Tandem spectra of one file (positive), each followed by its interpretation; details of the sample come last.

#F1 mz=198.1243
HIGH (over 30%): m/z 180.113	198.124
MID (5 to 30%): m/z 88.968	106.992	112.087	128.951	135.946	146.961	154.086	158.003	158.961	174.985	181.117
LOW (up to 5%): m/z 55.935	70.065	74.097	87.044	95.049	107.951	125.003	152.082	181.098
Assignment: Best ion formula, uncertain: C9H16N3O2+. Observed at 1.1 min.
Peak assignments: 70.065: C4H8N+ (loss of C5H8N2O2); 74.097: C4H12N+ (loss of C5H4N2O2); 87.044: C4H7O2+ (loss of C5H9N3); 95.049: C6H7O+ (loss of C3H9N3O); 112.087: C5H10N3+ (loss of C4H6O2); 152.082: C7H10N3O+ (loss of C2H6O); 154.086: C8H12NO2+ (loss of CH4N2); 180.113: C9H14N3O+ (loss of H2O); 181.098: C9H13N2O2+ (loss of NH3); 198.124: C9H16N3O2+ (precursor)
Ranked candidates for C9H15N3O2 [M+H]+: O=C(O)CCCNCCc1cnc[nH]1 (in silico), p=0.13; not listed, p=0.87

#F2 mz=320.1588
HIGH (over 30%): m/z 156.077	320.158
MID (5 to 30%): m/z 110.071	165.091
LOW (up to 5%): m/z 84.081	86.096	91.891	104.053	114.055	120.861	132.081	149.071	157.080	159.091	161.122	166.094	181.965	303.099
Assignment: Best ion formula, uncertain: C14H23N3NaO4+. This ion alone may not settle the call. Observed at 1.3 min.
Peak assignments: 84.081: C5H10N+; 86.096: C5H12N+; 110.071: C5H8N3+; 114.055: C5H8NO2+; 132.081: C9H10N+ (loss of C5H13N2NaO4); 149.071: C8H9N2O+ (loss of C6H14NNaO3); 156.077: C6H10N3O2+ (loss of C8H13NaO2); 159.091: C10H11N2+ (loss of C4H12NNaO4); 165.091: C10H13O2+ (loss of C4H10N3NaO2); 320.158: C14H23N3NaO4+ (precursor)

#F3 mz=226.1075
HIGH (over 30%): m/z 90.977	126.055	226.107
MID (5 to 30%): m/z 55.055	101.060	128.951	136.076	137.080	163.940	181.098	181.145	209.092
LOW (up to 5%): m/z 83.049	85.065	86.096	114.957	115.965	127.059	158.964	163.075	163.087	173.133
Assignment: Best ion formula, uncertain: C11H16NO4+. This ion alone may not settle the call. Observed at 1.3 min.
Peak assignments: 55.055: C4H7+ (loss of C7H9NO4); 83.049: C5H7O+ (loss of C6H9NO3); 85.065: C5H9O+ (loss of C6H7NO3); 86.096: C5H12N+ (loss of C6H4O4); 101.060: C5H9O2+ (loss of C6H7NO2); 126.055: C6H8NO2+ (loss of C5H8O2); 136.076: C8H10NO+ (loss of C3H6O3); 163.075: C10H11O2+ (loss of CH5NO2); 226.107: C11H16NO4+ (precursor)

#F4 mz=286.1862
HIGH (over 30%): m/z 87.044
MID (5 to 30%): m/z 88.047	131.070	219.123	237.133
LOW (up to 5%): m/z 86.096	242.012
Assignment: Best ion formula, uncertain: C11H28NO7+. Observed at 1.4 min.
Peak assignments: 87.044: C4H7O2+ (loss of C7H21NO5); 131.070: C6H11O3+ (loss of C5H17NO4); 219.123: C10H19O5+ (loss of CH9NO2); 237.133: C10H21O6+ (loss of CH7NO)
Ranked candidates for C11H24O7 [M+NH4]+: COC(O)COCCOCCOCCOCCO, p=0.15; not listed, p=0.85

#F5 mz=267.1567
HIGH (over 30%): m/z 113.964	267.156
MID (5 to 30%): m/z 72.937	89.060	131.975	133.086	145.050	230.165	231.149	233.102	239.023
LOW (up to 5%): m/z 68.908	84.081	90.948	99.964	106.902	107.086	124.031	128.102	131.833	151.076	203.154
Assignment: Small ions: 133.086 C6H13O3+, 89.060 C4H9O2+. No formula scored well. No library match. Observed at 1.5 min.

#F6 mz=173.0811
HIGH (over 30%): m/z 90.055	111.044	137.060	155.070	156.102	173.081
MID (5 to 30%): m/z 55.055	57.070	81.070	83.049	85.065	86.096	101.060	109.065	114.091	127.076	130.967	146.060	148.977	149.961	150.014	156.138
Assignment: Mass differences fit H2O to 155.070, 2 H2O to 137.060, CH2O2 to 127.076, CH2O2 + H2O to 109.065. Small ions: 155.070 C8H11O3+, 127.076 C7H11O2+, 111.044 C6H7O2+, 109.065 C7H9O+, 101.060 C5H9O2+, 85.065 C5H9O+, 83.049 C5H7O+, 81.070 C6H9+, 57.070 C4H9+, 55.055 C4H7+. No formula scored well. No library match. Observed at 1.5 min.

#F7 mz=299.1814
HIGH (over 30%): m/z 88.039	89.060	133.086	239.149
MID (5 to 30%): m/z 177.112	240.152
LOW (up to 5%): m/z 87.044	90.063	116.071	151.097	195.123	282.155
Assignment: Likely NC(=O)OCCOCCOCCOCCOCCO (C11H23NO7, [M+NH4]+). Observed at 1.6 min.
Peak assignments: 88.039: C3H6NO2+; 89.060: C4H9O2+ (*CCOCCO); 133.086: C6H13O3+ (*CCOCCOCCO); 151.097: C6H15O4+ (*OCCOCCOCCO); 177.112: C8H17O4+ (*CCOCCOCCOCCO); 195.123: C8H19O5+ (*OCCOCCOCCOCCO); 239.149: C10H23O6+ (*OCCOCCOCCOCCOCCO); 282.155: C11H24NO7+ (loss of NH3)
Ranked candidates for C11H23NO7 [M+NH4]+: NC(=O)OCCOCCOCCOCCOCCO, p=0.74; not listed, p=0.26

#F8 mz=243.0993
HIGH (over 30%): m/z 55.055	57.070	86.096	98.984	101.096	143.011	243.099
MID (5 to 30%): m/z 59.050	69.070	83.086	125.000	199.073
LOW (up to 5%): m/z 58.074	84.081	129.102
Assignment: Small ions: 101.096 C6H13O+, 86.096 C5H12N+, 83.086 C6H11+, 69.070 C5H9+, 59.050 C3H7O+, 57.070 C4H9+, 55.055 C4H7+. Commonly read as 86.096 (leucine or isoleucine immonium), though other structures fit. No formula scored well. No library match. Observed at 1.7 min.

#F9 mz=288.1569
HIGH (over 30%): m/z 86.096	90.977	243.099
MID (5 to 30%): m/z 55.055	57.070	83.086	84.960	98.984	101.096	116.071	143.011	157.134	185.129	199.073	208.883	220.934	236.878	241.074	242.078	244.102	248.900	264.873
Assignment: Best ion formula, uncertain: C15H23NNaO3+. Observed at 1.8 min.
Peak assignments: 55.055: C4H7+; 57.070: C4H9+; 83.086: C6H11+; 86.096: C5H12N+; 101.096: C6H13O+ (loss of C9H10NNaO2); 116.071: C5H10NO2+ (loss of C10H13NaO); 143.011: C7H4NaO2+ (loss of C8H19NO); 199.073: C11H12NaO2+ (loss of C4H11NO); 243.099: C13H16NaO3+ (loss of C2H7N)

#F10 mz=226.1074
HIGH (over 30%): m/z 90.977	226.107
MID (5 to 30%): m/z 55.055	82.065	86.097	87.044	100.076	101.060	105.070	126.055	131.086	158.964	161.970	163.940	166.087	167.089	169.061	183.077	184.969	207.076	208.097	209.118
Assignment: Best ion formula, uncertain: C11H16NO4+. Observed at 1.8 min.

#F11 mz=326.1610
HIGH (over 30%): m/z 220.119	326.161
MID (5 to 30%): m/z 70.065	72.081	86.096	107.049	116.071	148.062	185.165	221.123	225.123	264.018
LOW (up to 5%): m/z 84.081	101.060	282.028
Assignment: Best ion formula, uncertain: C17H20N5O2+. Observed at 2.0 min.
Peak assignments: 70.065: C4H8N+; 72.081: C4H10N+; 86.096: C5H12N+; 107.049: C7H7O+; 116.071: C5H10NO2+; 148.062: C6H6N5+ (loss of C11H14O2); 220.119: C10H14N5O+ (loss of C7H6O); 326.161: C17H20N5O2+ (precursor)
Ranked candidates for C17H19N5O2 [M+H]+: 4-[[[9-(oxan-2-yl)purin-6-yl]amino]methyl]phenol, Oc1ccc(CNc2ncnc3c2ncn3C2CCCCO2)cc1, p=0.32; 2-[[[9-(oxan-2-yl)purin-6-yl]amino]methyl]phenol, Oc1ccccc1CNc1ncnc2c1ncn2C1CCCCO1, p=0.03; not listed, p=0.65

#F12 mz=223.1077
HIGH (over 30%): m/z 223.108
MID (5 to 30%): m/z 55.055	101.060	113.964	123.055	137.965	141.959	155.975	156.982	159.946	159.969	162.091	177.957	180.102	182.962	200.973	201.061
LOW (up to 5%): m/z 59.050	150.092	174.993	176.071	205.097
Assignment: [M]+ of C11H15N2O3; best candidate, uncertain: 5-(3-carbamoylpyridin-1-ium-1-yl)pentanoic acid, NC(=O)c1ccc[n+](CCCCC(=O)O)c1. Observed at 2.1 min.

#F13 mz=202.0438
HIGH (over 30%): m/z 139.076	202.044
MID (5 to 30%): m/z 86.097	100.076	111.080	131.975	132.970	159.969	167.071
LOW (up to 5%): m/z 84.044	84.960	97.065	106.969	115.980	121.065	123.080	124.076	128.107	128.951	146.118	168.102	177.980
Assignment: No formula scored well. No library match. Observed at 2.1 min.

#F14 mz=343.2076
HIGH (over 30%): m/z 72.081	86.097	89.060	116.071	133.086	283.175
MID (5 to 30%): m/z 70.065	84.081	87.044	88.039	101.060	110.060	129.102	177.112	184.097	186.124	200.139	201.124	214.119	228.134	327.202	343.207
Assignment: Small ions: 133.086 C6H13O3+, 129.102 C6H13N2O+, 116.071 C5H10NO2+, 110.060 C6H8NO+, 101.060 C5H9O2+, 89.060 C4H9O2+, 88.039 C3H6NO2+, 87.044 C4H7O2+, 86.097 C5H12N+, 84.081 C5H10N+, 72.081 C4H10N+, 70.065 C4H8N+. Commonly read as 133.086 (polyethylene glycol unit), 89.060 (polyethylene glycol unit), 86.097 (leucine or isoleucine immonium), though other structures fit. No formula scored well. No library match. Observed at 2.2 min.

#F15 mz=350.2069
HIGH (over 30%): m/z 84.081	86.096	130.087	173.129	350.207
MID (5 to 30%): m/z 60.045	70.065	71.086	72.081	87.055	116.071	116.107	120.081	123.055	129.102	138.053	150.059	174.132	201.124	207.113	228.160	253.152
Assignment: Likely formula C18H27N3O4 ([M+H]+, ion C18H28N3O4+). This scan alone may not settle the call. Observed at 2.2 min.
Peak assignments: 60.045: C2H6NO+; 70.065: C4H8N+; 71.086: C5H11+; 72.081: C4H10N+; 84.081: C5H10N+; 86.096: C5H12N+; 87.055: C3H7N2O+; 116.071: C5H10NO2+; 116.107: C6H14NO+; 120.081: C8H10N+; 123.055: C6H7N2O+; 129.102: C6H13N2O+; 130.087: C6H12NO2+; 173.129: C8H17N2O2+ (loss of C10H11NO2); 201.124: C9H17N2O3+ (loss of C9H11NO); 207.113: C11H15N2O2+ (loss of C7H13NO2); 228.160: C12H22NO3+ (loss of C6H6N2O); 350.207: C18H28N3O4+ (precursor)
Ranked candidates for C18H27N3O4 [M+H]+: Phe-Ile-Ala, CCC(C)C(NC(=O)C(N)Cc1ccccc1)C(=O)NC(C)C(=O)O, p=0.05; Leu-Phe-Ala, CC(C)CC(N)C(=O)NC(Cc1ccccc1)C(=O)NC(C)C(=O)O, p=0.05; Ile-Phe-Ala, CCC(C)C(N)C(=O)NC(Cc1ccccc1)C(=O)NC(C)C(=O)O, p=0.03; not listed, p=0.87

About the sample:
Sample origin: Homo sapiens
MS platform: Q Exactive
Preparation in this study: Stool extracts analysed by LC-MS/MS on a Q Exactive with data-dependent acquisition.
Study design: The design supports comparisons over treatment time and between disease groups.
Time: week 6
Material: feces
Clinical group: inflammatory bowel disease
Dataset: Untargeted Metabolomics Samples UCSD
Keywords: untargeted metabolomics, LCMS
